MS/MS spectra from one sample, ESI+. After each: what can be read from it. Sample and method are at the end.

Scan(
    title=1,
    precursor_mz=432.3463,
    peaks=[(120.081,1.00),(166.085,0.29,"C9H12NO2+"),(121.085,0.12),(103.053,0.05),(429.335,0.04)]
)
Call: Likely N-Stearoyl phenylalanine, CCCCCCCCCCCCCCCCCC(=O)NC(Cc1ccccc1)C(=O)O or a close isomer (C27H45NO3, [M+H]+). Likely class: Carboxylic acids and derivatives. (p = 0.79). Retention 534 s.
Possible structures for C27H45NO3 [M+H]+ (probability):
  N-Stearoyl phenylalanine, CCCCCCCCCCCCCCCCCC(=O)NC(Cc1ccccc1)C(=O)O: 79%
  not listed: 21%

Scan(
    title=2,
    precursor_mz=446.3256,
    peaks=[(136.076,1.00,"C8H10NO+"),(165.054,0.65,"C9H9O3+"),(182.081,0.35,"C9H12NO3+"),(123.045,0.18),(119.050,0.16,"C8H7O+"),(137.079,0.08),(147.045,0.07),(443.323,0.05),(135.116,0.05,"C10H15+"),(166.058,0.04),(91.055,0.04),(183.085,0.03)]
)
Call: Ion formula C27H44NO4+; adduct and structure open. Likely class: Carboxylic acids and derivatives. This scan alone may not settle the call. (p = 0.95). Retention 465 s.

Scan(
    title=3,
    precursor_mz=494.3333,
    peaks=[(156.076,1.00,"C6H10N3O2+"),(110.071,0.39,"C5H8N3+"),(494.336,0.23,"precursor"),(227.113,0.14,"C9H15N4O3+"),(209.102,0.09,"C9H13N4O2+"),(157.078,0.06),(284.133,0.06),(205.107,0.05,"C9H17O5+"),(111.075,0.05),(268.226,0.05,"C16H30NO2+"),(211.203,0.04),(249.091,0.03),(120.082,0.03),(448.331,0.03)]
)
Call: [M+H]+ of C25H43N5O5; a weak lead is CCCCCCCCCCCCCC(=O)NCC(=O)NC(C)C(=O)NC(Cc1cnc[nH]1)C(=O)O or something close to it. Likely class: Polypeptides. (p = 0.64). Retention 337 s.
Possible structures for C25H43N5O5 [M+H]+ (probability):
  CCCCCCCCCCCCCC(=O)NCC(=O)NC(C)C(=O)NC(Cc1cnc[nH]1)C(=O)O: 64%
  not listed: 36%

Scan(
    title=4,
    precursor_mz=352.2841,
    peaks=[(90.056,1.00),(95.086,0.54,"C7H11+"),(81.071,0.35,"C6H9+"),(109.101,0.26,"C8H13+"),(119.084,0.21),(93.071,0.20),(121.102,0.18,"C9H13+"),(123.116,0.17,"C9H15+"),(263.236,0.17,"C18H31O+ (C3H7NO2 lost)"),(107.086,0.17,"C8H11+"),(91.055,0.16,"C7H7+"),(147.116,0.16,"C11H15+"),(133.102,0.15,"C10H13+"),(245.227,0.14,"C18H29+")]
)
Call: A weak lead: FA 18:2 amide of alanine, C21H37NO3, [M+H]+. (p = 0.61). Retention 471 s.

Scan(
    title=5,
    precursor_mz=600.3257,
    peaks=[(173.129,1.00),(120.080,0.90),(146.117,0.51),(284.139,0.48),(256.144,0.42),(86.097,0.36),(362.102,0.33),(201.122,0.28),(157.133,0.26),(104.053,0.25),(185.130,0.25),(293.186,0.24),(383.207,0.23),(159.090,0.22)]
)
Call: By mass alone: 86.097 C5H12N+. Commonly read as 86.097 (leucine or isoleucine immonium), though other structures fit. No formula scored well. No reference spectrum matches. Retention 280 s.

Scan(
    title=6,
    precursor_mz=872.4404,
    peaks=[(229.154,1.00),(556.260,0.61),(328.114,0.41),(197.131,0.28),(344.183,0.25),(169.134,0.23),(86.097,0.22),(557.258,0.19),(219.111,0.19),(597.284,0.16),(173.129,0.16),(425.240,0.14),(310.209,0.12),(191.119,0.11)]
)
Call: By mass alone: 169.134 C9H17N2O+, 86.097 C5H12N+. Commonly read as 86.097 (leucine or isoleucine immonium), though other structures fit. No formula scored well. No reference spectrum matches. Retention 277 s.

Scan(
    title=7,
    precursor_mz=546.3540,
    peaks=[(184.073,1.00,"C5H15NO4P+"),(104.107,0.22,"C5H14NO+"),(339.290,0.19,"C21H39O3+"),(546.352,0.16,"precursor"),(485.263,0.13),(146.981,0.11),(459.244,0.09),(544.330,0.07),(185.074,0.07),(86.095,0.05),(340.290,0.04),(258.111,0.04,"C15H16NO3+"),(441.241,0.03),(486.266,0.03)]
)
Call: Ion C28H53NO7P+, likely [M+H]+ of C28H52NO7P; structure open. Likely class: Glycerophospholipids. (p = 0.95). Retention 393 s.

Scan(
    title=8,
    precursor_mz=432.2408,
    peaks=[(293.211,1.00,"C18H29O3+"),(139.112,0.90,"C9H15O+"),(211.132,0.78,"C12H19O3+"),(193.122,0.58,"C12H17O2+"),(155.106,0.44,"C9H15O2+"),(109.101,0.37,"C8H13+"),(173.117,0.26,"C9H17O3+"),(165.127,0.24,"C11H17O+"),(311.221,0.24,"C18H31O4+"),(151.112,0.23,"C10H15O+"),(275.202,0.20,"C15H31O2S+"),(294.214,0.19),(246.153,0.17,"C12H24NO2S+"),(212.137,0.15)]
)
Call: Best ion formula, uncertain: C21H38NO6S+. (p = 0.53). Retention 278 s.

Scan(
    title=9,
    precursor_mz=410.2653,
    peaks=[(238.252,1.00,"C16H32N+"),(239.255,0.24),(256.266,0.15),(155.008,0.09),(336.232,0.07),(392.256,0.06,"C19H39NO5P+ (H2O lost)"),(410.267,0.06,"precursor"),(337.168,0.05),(301.147,0.05),(257.267,0.04),(240.255,0.04)]
)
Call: Likely the lipid LPE O-14:1 (C19H40NO6P, [M+H]+). This scan alone may not settle the call. (p = 0.70). Retention 362 s.

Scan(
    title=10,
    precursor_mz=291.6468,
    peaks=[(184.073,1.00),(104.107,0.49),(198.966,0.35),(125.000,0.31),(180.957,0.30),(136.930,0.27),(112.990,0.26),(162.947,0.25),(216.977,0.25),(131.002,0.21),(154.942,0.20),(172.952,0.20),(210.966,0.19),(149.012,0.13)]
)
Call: No formula scored well. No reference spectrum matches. Retention 379 s.

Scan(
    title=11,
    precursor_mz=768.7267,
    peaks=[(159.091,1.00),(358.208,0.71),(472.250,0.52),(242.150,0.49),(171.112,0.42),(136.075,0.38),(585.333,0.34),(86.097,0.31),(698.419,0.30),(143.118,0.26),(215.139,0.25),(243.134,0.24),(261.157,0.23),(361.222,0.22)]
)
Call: By mass alone: 159.091 C10H11N2+, 143.118 C7H15N2O+. Commonly read as 159.091 (tryptophan immonium), though other structures fit. No formula scored well. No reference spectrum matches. Retention 270 s.

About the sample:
Source: Mus musculus
Instrument: impact
Preparation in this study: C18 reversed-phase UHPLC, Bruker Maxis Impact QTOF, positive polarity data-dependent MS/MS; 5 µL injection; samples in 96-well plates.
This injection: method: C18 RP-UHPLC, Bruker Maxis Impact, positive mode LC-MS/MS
